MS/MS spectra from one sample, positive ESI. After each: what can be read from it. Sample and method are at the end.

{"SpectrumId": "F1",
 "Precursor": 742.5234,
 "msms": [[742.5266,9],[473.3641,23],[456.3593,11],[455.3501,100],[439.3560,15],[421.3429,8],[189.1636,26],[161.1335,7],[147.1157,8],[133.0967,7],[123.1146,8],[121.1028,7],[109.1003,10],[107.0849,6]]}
Ion formula probably C44H72NO8+. (p = 0.57). Observed at 827 s.
Peaks: 107.0849: C8H11+; 109.1003: C8H13+; 147.1157: C11H15+; 189.1636: C14H21+; 421.3429: C30H45O+; 439.3560: C30H47O2+; 455.3501: C30H47O3+; 456.3593: C30H48O3+•; 473.3641: C33H47NO+•; 742.5266: C44H72NO8+ precursor

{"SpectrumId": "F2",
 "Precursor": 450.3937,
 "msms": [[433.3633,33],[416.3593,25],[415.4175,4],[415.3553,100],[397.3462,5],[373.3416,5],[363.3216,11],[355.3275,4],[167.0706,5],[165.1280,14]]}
Losses from the precursor: H2O + NH3 to 415.3553. Candidate ion formulas, none certain: C28H52NO3+, score 0.77. Under C28H52NO3+: assigned ions: 433.3633 C28H49O3+, 415.3553 C28H47O2+, 397.3462 C28H45O+. Observed at 829 s.

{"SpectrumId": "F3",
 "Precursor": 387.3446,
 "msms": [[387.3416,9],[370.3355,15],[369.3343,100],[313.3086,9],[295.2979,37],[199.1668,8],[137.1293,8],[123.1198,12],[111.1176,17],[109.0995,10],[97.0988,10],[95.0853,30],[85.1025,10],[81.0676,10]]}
Candidate ion formulas, none certain: C23H47O4+, score 0.76. The first would be C23H46O4 as [M+H]+. Under C23H47O4+: fragment formulas: 369.3343 C23H45O3+, 313.3086 C20H41O2+, 295.2979 C20H39O+, 95.0853 C7H11+. Observed at 829 s.

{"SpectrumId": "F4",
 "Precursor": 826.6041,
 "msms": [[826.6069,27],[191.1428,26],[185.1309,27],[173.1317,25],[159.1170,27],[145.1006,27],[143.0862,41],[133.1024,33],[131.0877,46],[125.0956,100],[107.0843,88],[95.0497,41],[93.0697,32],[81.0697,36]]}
Low-mass fragments fit 173.1317 C13H17+, 145.1006 C11H13+, 125.0956 C8H13O+, 107.0843 C8H11+, 93.0697 C7H9+, 81.0697 C6H9+. Observed at 831 s.

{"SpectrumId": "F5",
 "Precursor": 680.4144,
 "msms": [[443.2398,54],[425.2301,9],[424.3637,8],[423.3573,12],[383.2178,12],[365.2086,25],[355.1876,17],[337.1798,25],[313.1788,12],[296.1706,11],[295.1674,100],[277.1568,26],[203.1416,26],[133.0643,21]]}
Ion formula probably C40H58NO8+. (p = 0.82). Observed at 835 s.
Peaks: 133.0643: C9H9O+; 203.1416: C14H19O+; 277.1568: C20H21O+; 295.1674: C20H23O2+; 313.1788: C20H25O3+; 337.1798: C25H23N+•; 355.1876: C22H27O4+; 365.2086: C24H29O3+; 383.2178: C24H31O4+; 425.2301: C26H33O5+; 443.2398: C26H35O6+

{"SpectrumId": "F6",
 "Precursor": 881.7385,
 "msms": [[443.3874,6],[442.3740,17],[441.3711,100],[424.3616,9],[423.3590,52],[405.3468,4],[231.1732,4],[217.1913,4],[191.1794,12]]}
Ion formula probably C60H97O4+. This ion alone may not settle the call. (p = 0.67). Observed at 836 s.
Peaks: 423.3590: C30H47O+; 441.3711: C30H49O2+; 443.3874: C30H51O2+

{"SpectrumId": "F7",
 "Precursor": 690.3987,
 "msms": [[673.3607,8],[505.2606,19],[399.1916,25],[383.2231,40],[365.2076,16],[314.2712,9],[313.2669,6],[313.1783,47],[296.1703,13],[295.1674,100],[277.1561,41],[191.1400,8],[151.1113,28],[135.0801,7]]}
Low-mass fragments fit 151.1113 C10H15O+, 135.0801 C9H11O+. Observed at 836 s.

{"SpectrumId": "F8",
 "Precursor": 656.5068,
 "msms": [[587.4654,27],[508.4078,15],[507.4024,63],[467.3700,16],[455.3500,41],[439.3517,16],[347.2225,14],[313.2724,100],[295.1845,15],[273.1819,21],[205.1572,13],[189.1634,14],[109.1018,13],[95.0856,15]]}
Ion formula probably C37H70NO8+. This scan alone may not settle the call. (p = 0.73). Observed at 838 s.
Peaks: 95.0856: C7H11+; 189.1634: C14H21+; 205.1572: C14H21O+; 313.2724: C19H37O3+; 347.2225: C24H29NO+•; 467.3700: C28H51O5+; 507.4024: C31H55O5+

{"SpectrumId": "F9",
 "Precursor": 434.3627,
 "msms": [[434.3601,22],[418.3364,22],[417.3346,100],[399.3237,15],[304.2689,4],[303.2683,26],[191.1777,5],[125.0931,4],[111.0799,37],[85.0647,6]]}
Ion formula probably C27H48NO3+. (p = 0.55). Observed at 840 s.
Peaks: 85.0647: C5H9O+; 111.0799: C7H11O+; 191.1777: C14H23+; 399.3237: C27H43O2+ loss of H2O + NH3; 417.3346: C27H45O3+ loss of NH3; 434.3601: C27H48NO3+ precursor

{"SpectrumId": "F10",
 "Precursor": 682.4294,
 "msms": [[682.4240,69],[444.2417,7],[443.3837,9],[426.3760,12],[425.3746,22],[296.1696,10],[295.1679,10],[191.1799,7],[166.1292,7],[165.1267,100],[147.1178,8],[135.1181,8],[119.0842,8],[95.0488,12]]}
Ion formula probably C40H60NO8+. (p = 0.79). Observed at 841 s.
Peaks: 95.0488: C6H7O+; 119.0842: C9H11+; 165.1267: C11H17O+; 295.1679: C20H23O2+; 296.1696: C12H26NO7+; 425.3746: C30H49O+; 443.3837: C30H51O2+; 682.4240: C40H60NO8+ precursor
Chance of each structure for C40H56O8 [M+NH4]+: Bisandrographolide A, C=C1CCC2C(C)(CO)C(O)CCC2(C)C1C=CC1=CC(C(CC2C(=C)CCC3C(C)(CO)C(O)CCC23C)C2=CCOC2=O)OC1=O (13%); none of these (87%)

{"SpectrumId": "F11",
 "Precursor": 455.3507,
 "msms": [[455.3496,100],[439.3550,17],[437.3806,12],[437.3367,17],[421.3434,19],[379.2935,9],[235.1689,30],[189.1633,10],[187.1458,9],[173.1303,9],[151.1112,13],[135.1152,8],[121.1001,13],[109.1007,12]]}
Composition C30H47O3+; not identified further. Observed at 841 s.

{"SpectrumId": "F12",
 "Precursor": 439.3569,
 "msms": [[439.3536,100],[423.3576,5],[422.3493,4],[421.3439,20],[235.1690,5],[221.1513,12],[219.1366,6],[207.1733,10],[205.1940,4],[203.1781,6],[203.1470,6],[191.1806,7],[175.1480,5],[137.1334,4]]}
Composition C30H47O2+; not identified further. Observed at 842 s.

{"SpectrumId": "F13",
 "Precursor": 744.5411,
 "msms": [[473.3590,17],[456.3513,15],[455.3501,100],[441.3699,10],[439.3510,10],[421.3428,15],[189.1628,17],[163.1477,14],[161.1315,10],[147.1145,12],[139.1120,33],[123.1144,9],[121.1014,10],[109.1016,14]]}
Low-mass fragments fit 163.1477 C12H19+. Observed at 842 s.

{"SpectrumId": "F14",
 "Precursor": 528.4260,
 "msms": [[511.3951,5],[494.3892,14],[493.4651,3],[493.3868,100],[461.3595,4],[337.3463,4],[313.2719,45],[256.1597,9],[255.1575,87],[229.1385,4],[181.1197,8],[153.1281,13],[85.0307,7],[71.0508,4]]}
Ion formula probably C30H58NO6+. Observed at 843 s.
Peaks: 255.1575: C14H23O4+; 313.2719: C19H37O3+; 493.3868: C30H53O5+ loss of H2O + NH3; 511.3951: C30H55O6+ loss of NH3

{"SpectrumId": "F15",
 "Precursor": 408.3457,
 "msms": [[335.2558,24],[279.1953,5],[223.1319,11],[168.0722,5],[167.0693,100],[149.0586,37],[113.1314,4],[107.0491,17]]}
Likely Octyl-3,5-di-tert-butyl-4-hydroxyhydrocinnamate, CCCCCCCCOC(=O)CCc1cc(C(C)(C)C)c(O)c(C(C)(C)C)c1 or a close isomer (C25H42O3, [M+NH4]+). (p = 0.80). Observed at 844 s.
Peaks: 107.0491: C7H7O+; 113.1314: C8H17+; 149.0586: C9H9O2+; 167.0693: C9H11O3+; 223.1319: C13H19O3+; 335.2558: C21H35O3+ loss of C4H11N
Chance of each structure for C25H42O3 [M+NH4]+: Octyl-3,5-di-tert-butyl-4-hydroxyhydrocinnamate, CCCCCCCCOC(=O)CCc1cc(C(C)(C)C)c(O)c(C(C)(C)C)c1 (21%); 2-ethylhexyl 3-(3,5-ditert-butyl-4-hydroxyphenyl)propanoate, CCCCC(CC)COC(=O)CCc1cc(C(C)(C)C)c(O)c(C(C)(C)C)c1 (9%); CC(C)CCCCCOC(=O)CCc1cc(C(C)(C)C)c(O)c(C(C)(C)C)c1 (3%); none of these (67%)

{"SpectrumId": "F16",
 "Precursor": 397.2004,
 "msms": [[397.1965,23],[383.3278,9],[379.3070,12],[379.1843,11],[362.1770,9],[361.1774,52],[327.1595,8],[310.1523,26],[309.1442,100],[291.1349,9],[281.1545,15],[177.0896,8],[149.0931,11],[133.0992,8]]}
Losses from the precursor: 2 H2O to 361.1774. Observed at 847 s.

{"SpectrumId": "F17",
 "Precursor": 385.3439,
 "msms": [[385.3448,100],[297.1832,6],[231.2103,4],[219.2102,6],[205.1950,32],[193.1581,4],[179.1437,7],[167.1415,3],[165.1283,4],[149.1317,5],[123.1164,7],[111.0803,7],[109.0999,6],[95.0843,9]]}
Ion formula probably C27H45O+. (p = 0.75). Observed at 849 s.
Peaks: 95.0843: C7H11+; 109.0999: C8H13+; 111.0803: C7H11O+; 123.1164: C9H15+; 149.1317: C11H17+; 167.1415: C11H19O+; 193.1581: C13H21O+; 219.2102: C16H27+; 231.2103: C17H27+; 385.3448: C27H45O+ precursor

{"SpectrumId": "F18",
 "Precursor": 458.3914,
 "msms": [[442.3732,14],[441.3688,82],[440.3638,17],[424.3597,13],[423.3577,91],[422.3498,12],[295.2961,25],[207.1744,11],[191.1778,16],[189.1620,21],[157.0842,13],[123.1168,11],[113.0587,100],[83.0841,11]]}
Low-mass fragments fit 123.1168 C9H15+. Observed at 850 s.

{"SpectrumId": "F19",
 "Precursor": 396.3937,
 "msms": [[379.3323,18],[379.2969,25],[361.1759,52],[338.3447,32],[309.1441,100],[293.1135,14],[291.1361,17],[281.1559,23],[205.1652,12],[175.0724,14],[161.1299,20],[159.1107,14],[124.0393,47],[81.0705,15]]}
Ion formula probably C24H50N3O+. This ion alone may not settle the call. Some main peaks are unassigned, so the spectrum may be mixed. Observed at 853 s.

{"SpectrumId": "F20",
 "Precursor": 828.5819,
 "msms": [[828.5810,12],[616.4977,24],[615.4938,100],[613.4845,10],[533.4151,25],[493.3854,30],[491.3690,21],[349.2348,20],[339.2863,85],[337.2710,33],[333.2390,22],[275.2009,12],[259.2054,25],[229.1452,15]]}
No confident match or formula. Observed at 857 s.

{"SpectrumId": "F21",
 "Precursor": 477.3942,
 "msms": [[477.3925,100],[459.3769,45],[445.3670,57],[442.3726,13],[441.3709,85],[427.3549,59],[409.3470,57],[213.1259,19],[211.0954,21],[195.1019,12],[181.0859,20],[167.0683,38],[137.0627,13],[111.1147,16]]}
Losses from the precursor: CH4O to 445.3670, 2 H2O to 441.3709. Candidate ion formulas, none certain: C30H53O4+, score 0.43. Observed at 857 s.

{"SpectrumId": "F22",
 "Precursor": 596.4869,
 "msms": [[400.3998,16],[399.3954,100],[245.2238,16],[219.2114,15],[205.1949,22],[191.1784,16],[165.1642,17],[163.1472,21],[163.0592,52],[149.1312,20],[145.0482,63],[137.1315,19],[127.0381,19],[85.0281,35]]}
Tentatively CCC(CCC(C)C1CCC2C3CCC4CC(OC5OC(CO)C(O)C(O)C5O)CCC4(C)C3CCC12C)C(C)C or a related isomer (C35H62O6, [M+NH4]+). Likely class: Steroids and steroid derivatives. (p = 0.51). Observed at 858 s.
Peaks: 85.0281: C4H5O2+; 127.0381: C6H7O3+; 137.1315: C10H17+; 145.0482: C6H9O4+; 149.1312: C11H17+; 163.0592: C6H11O5+; 163.1472: C12H19+; 191.1784: C14H23+; 205.1949: C15H25+; 399.3954: C29H51+
Chance of each structure for C35H62O6 [M+NH4]+: CCC(CCC(C)C1CCC2C3CCC4CC(OC5OC(CO)C(O)C(O)C5O)CCC4(C)C3CCC12C)C(C)C (11%); none of these (89%)

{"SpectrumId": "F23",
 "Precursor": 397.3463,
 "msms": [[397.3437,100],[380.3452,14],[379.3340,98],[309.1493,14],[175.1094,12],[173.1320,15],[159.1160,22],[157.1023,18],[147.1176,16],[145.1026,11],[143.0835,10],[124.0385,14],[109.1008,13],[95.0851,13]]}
Composition C28H45O+; not identified further. This scan alone may not settle the call. (p = 0.95). Observed at 859 s.
Peaks: 95.0851: C7H11+; 109.1008: C8H13+; 159.1160: C12H15+; 173.1320: C13H17+; 379.3340: C28H43+ loss of H2O; 397.3437: C28H45O+ precursor
Chance of each structure for C28H44O [M+H]+: Ergosterol, CC(C)C(C)C=CC(C)C1CCC2C3=CC=C4CC(O)CCC4(C)C3CCC21C (8%); CC1=C(C=CC2=CCCC3(C)C2CCC3C(C)C=CC(C)C(C)C)CC(O)CC1 (7%); CC(C)C(C)C=CC(C)C1CCC2C3=CCC4CCCC(=O)C4(C)C3CCC21C (6%); CC(C)=C(C)CCC(C)C1CCC2C3=CC=C4CCCC(O)C4(C)C3CCC21C (4%); none of these (75%)

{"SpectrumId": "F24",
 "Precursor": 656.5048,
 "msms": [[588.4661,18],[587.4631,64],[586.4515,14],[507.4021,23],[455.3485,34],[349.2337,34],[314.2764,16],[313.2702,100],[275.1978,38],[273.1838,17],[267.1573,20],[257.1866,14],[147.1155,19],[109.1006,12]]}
Ion formula probably C37H70NO8+. This scan alone may not settle the call. Observed at 860 s.

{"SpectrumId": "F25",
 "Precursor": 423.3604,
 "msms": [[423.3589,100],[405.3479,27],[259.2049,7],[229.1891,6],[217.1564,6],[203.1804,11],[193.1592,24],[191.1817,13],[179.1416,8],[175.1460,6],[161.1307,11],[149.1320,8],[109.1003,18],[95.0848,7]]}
Composition C30H47O+; not identified further. This scan alone may not settle the call. Observed at 866 s.

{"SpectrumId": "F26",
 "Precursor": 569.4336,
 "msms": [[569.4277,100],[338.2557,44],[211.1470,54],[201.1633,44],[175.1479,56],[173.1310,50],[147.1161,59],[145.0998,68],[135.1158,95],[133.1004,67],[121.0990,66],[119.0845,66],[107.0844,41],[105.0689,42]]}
Low-mass fragments fit 173.1310 C13H17+, 147.1161 C11H15+, 145.0998 C11H13+, 135.1158 C10H15+, 119.0845 C9H11+, 107.0844 C8H11+, 105.0689 C8H9+. Observed at 866 s.

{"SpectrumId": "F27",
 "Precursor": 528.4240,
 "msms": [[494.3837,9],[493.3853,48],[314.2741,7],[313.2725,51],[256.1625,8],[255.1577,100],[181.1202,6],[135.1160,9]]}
Ion formula probably C30H58NO6+. Observed at 868 s.
Peaks: 135.1160: C10H15+; 255.1577: C14H23O4+; 313.2725: C19H37O3+; 493.3853: C30H53O5+ loss of H2O + NH3

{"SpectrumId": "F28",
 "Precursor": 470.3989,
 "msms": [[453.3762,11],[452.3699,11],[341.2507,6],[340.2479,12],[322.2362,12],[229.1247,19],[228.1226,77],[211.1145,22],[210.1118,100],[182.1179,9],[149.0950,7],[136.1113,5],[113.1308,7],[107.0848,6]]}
Composition C31H52NO2+; not identified further. This ion alone may not settle the call. Some main peaks are unassigned, so the spectrum may be mixed. Observed at 868 s.

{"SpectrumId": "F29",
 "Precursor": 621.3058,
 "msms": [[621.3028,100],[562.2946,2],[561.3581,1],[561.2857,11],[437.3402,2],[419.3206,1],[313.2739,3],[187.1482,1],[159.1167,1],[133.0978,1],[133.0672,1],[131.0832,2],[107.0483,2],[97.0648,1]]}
Low-mass fragments fit 159.1167 C12H15+, 97.0648 C6H9O+. Observed at 870 s.

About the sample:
Source: Euphorbia amygdaloides
Acquired on: Maxis II q-TOF
Preparation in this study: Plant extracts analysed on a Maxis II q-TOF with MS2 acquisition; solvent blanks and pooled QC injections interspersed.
Data set: Various plant parts
